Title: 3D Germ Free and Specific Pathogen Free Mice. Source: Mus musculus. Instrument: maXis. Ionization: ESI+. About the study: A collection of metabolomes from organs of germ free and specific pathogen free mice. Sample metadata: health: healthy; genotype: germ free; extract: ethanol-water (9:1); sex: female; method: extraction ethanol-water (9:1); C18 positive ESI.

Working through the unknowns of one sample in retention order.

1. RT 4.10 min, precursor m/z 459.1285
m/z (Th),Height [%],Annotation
97.074,9.7,
119.048,9.1,C8H7O+
181.047,9.3,
190.955,10.3,
205.159,9.1,
214.154,10.2,
238.060,8.9,
255.065,100.0,C15H11O4+
255.108,8.7,
256.069,16.2,
306.154,9.4,
386.196,11.1,
390.205,10.6,
457.161,9.3,
Result: Tentative composition C23H23O10+. Class: Flavonoids.

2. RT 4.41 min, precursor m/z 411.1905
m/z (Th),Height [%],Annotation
117.034,9.5,C8H5O+
118.035,9.1,
129.047,8.6,
132.102,10.3,C6H14NO2+
145.029,25.1,C9H5O2+
146.030,16.9,
147.044,27.9,C9H7O2+
177.054,100.0,C10H9O3+
178.053,18.4,
191.123,8.8,
205.167,8.6,
218.120,10.7,
241.153,9.2,
265.154,11.7,C14H21N2O3+
Result: C23H27N2O5+; most likely C23H26N2O5 as [M+H]+. No structure assigned.
Possible structures for C23H26N2O5 [M+H]+ (probability): COc1cc(C=CC(=O)NCCCCNC(=O)C=Cc2ccc(O)cc2)ccc1O 0.38; Coumaroyl feruloylputrescine, COc1cc(C=CC(=O)N(CCCCN)C(=O)C=Cc2ccc(O)cc2)ccc1O 0.03; none of these 0.59

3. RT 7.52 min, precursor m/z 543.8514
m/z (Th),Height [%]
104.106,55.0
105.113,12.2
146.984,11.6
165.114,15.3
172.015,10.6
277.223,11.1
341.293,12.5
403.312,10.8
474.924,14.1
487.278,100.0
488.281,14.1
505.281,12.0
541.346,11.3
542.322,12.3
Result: By mass alone: 105.113 C3H13N4+, 104.106 C5H14NO+.

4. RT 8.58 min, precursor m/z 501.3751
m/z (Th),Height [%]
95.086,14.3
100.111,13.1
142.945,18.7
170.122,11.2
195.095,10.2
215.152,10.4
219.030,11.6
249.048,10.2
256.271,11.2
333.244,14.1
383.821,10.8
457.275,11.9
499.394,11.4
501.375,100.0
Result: By mass alone: 100.111 C6H14N+, 95.086 C7H11+.

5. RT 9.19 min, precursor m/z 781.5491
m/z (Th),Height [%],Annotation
86.094,13.3,
98.067,18.3,
119.085,13.9,C9H11+
134.999,11.8,
164.996,13.3,
184.072,100.0,C9H12O4+•
185.081,14.7,C9H13O4+
392.888,14.1,
403.827,11.4,
441.276,12.6,C24H42O5P+
577.513,18.7,
600.507,17.7,
723.527,17.3,
781.557,19.4,precursor
Result: Tentative composition C43H78N2O8P+.
